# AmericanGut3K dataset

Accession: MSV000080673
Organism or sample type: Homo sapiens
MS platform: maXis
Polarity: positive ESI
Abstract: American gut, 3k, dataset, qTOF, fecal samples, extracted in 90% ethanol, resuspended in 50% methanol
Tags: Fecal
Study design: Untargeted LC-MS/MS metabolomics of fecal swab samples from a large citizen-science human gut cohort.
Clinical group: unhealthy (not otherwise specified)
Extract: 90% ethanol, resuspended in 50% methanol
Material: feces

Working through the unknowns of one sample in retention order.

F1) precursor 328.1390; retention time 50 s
dominant [> 50 %]:
310.1286 [C15H20NO6+ (loss of H2O)]
intermediate [15–50 %]:
264.1210	311.1332
minor [≤ 15 %]:
166.0813	292.1164 [C15H18NO5+ (loss of 2 H2O)]	178.0851 [C10H12NO2+]	214.1170	207.0889	120.0850	328.1366 [C15H22NO7+ (precursor)]	257.0475	95.0785	107.0474	149.1320 [C11H17+]	158.8399	252.9771	158.9594	229.1071
Likely formula C15H21NO7 ([M+H]+, ion C15H22NO7+). (p = 0.81)

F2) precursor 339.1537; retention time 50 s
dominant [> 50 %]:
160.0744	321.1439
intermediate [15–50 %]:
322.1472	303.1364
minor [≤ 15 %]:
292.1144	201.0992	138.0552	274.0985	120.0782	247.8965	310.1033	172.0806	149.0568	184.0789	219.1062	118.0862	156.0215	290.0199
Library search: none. Formula: undetermined. Small ions: 138.0552 C7H8NO2+, 118.0862 C5H12NO2+.

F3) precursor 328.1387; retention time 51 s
dominant [> 50 %]:
310.1278 [C15H20NO6+ (loss of H2O)]
intermediate [15–50 %]:
120.0786	311.1303	264.1278	328.1403 [C15H22NO7+ (precursor)]
minor [≤ 15 %]:
292.1115	244.0938 [C11H16O6+•]	310.1972	95.0848 [C7H11+]	215.1159	292.0852	293.1214	132.0834	149.0601 [C9H9O2+]	166.0859 [C9H12NO2+]	189.9725	231.0576	172.0727
Likely formula C15H21NO7 ([M+H]+, ion C15H22NO7+). (p = 0.73)

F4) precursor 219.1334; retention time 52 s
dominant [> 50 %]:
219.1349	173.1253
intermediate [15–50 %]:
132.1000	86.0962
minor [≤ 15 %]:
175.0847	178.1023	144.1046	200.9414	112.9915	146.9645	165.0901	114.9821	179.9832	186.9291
Composition C9H19N2O4+; not identified further. This scan alone may not settle the call.

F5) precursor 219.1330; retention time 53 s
dominant [> 50 %]:
219.1329 [C9H19N2O4+ (precursor)]	132.1023 [C6H14NO2+ (loss of C3H5NO2)]
intermediate [15–50 %]:
173.1279 [C8H17N2O2+ (loss of CH2O2)]	86.0943
minor [≤ 15 %]:
201.1180	171.1545	85.0906	178.0568	164.0748	187.9516	174.1408	111.0644	211.1112	217.1522	87.0968	119.1620	133.0176	185.1044
Likely formula C9H18N2O4 ([M+H]+, ion C9H19N2O4+). Class: Carboxylic acids and derivatives. This scan alone may not settle the call. (p = 0.90).
Ranked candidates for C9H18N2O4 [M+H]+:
Serylleucine, CC(C)CC(NC(=O)C(N)CO)C(=O)O 39%
CC(C)CC(NC(=O)C(O)CN)C(=O)O 12%
Ser-Ile, CCC(C)C(NC(=O)C(N)CO)C(=O)O 3%
something else 46%

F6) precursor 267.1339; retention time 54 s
dominant [> 50 %]:
120.0808 [C8H10N+]
intermediate [15–50 %]:
120.0471
minor [≤ 15 %]:
134.0542	250.9886	153.0576	192.1051	121.0813	155.9747	129.1024 [C6H13N2O+]	198.9428	237.1039	178.0548	149.0351 [C7H5N2O2+]	110.0740	259.1009	122.0638	248.1109	102.0539 [C4H8NO2+]
Likely formula C13H18N2O4 ([M+H]+, ion C13H19N2O4+). Class: Carboxylic acids and derivatives. (p = 0.79)

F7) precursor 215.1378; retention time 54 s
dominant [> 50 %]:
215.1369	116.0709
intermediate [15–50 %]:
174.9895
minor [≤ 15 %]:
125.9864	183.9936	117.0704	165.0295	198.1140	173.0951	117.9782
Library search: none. Formula: undetermined. Small ions: 116.0709 C5H10NO2+.

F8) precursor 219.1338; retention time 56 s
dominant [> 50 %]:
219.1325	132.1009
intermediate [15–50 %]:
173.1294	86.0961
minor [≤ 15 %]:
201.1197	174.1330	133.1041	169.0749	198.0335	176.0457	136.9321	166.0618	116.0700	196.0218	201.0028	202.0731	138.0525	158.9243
Composition C9H19N2O4+; not identified further. This scan alone may not settle the call.

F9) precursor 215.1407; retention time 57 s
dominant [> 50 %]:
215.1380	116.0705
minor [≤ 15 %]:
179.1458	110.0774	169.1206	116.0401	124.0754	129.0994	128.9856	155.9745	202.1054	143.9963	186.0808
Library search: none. Formula: undetermined. Small ions: 124.0754 C7H10NO+, 116.0705 C5H10NO2+.

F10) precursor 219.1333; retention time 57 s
dominant [> 50 %]:
219.1343 [C9H19N2O4+ (precursor)]	173.1288 [C8H17N2O2+ (loss of CH2O2)]
intermediate [15–50 %]:
132.1003
minor [≤ 15 %]:
201.1274	86.0959 [C5H12N+]	174.1266	184.8190	147.0834	147.1187	125.0567	183.0418	176.9194	133.1059	131.1289	187.9628	199.9377	158.0601	128.1104
Likely formula C9H18N2O4 ([M+H]+, ion C9H19N2O4+). Class: Carboxylic acids and derivatives. This scan alone may not settle the call. (p = 0.90).
Ranked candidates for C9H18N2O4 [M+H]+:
Serylleucine, CC(C)CC(NC(=O)C(N)CO)C(=O)O 39%
CC(C)CC(NC(=O)C(O)CN)C(=O)O 12%
Ser-Ile, CCC(C)C(NC(=O)C(N)CO)C(=O)O 3%
something else 46%

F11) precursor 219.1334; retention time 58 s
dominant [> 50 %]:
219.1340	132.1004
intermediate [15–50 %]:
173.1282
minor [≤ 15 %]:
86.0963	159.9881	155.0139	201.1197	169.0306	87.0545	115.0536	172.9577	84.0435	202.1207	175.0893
Composition C9H19N2O4+; not identified further. This scan alone may not settle the call.

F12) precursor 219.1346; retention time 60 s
dominant [> 50 %]:
219.1341 [C9H19N2O4+ (precursor)]
intermediate [15–50 %]:
132.1022 [C6H14NO2+ (loss of C3H5NO2)]	173.1254	86.0954 [C5H12N+]
minor [≤ 15 %]:
201.1206	84.0815 [C5H10N+]	166.8818	194.9744	200.9854	176.9926	154.0857 [C8H12NO2+ (loss of CH7NO2)]	173.1720	146.0660	118.9398	105.0659 [C3H9N2O2+]	174.1297
Likely formula C9H18N2O4 ([M+H]+, ion C9H19N2O4+). Class: Carboxylic acids and derivatives. This scan alone may not settle the call. (p = 0.83).
Ranked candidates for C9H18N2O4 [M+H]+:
Serylleucine, CC(C)CC(NC(=O)C(N)CO)C(=O)O 26%
CC(C)CC(NC(=O)C(O)CN)C(=O)O 5%
something else 69%

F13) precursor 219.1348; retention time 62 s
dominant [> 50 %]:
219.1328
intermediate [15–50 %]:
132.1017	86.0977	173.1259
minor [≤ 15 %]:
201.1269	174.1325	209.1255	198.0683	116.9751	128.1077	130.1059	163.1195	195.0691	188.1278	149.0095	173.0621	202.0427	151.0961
Ion formula probably C9H19N2O4+. This scan alone may not settle the call.

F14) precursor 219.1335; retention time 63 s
dominant [> 50 %]:
219.1340 [C9H19N2O4+ (precursor)]
intermediate [15–50 %]:
173.1278 [C8H17N2O2+ (loss of CH2O2)]	132.1023 [C6H14NO2+ (loss of C3H5NO2)]	201.1214	86.0971 [C5H12N+]
minor [≤ 15 %]:
190.9989	196.9243	120.0855	174.1067	130.9800	111.0792	173.0910 [C7H13N2O3+ (loss of C2H6O)]	133.0858	217.1028	202.0683	156.1194
Likely formula C9H18N2O4 ([M+H]+, ion C9H19N2O4+). Class: Carboxylic acids and derivatives. This scan alone may not settle the call. (p = 0.85).
Ranked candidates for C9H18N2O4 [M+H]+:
Serylleucine, CC(C)CC(NC(=O)C(N)CO)C(=O)O 29%
CC(C)CC(NC(=O)C(O)CN)C(=O)O 6%
something else 65%

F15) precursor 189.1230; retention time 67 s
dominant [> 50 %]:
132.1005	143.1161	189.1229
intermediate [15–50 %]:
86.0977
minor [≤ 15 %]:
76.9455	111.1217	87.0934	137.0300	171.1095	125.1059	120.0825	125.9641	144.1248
Composition C8H17N2O3+; not identified further. This scan alone may not settle the call.
